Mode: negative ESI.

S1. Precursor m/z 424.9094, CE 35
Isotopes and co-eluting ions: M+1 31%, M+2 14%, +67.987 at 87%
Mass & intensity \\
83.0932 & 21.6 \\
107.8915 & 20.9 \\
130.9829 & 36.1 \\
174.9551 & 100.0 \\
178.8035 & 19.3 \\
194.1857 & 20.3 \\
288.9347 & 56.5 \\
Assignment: Reads as inorganic or metal-containing ion. A better scan would help confirm this. Confidence 0.78. RT 13.0 min.

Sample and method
Organism: Homo sapiens
Instrument: Obitrap ID-X Tribrid
Decomposition stage: Fresh
Material: tibial bone
Time: 2-10 days (fresh, pre-placement)
Method: HILIC, negative ESI, metabolomics
Clinical group: deceased body donor
Study: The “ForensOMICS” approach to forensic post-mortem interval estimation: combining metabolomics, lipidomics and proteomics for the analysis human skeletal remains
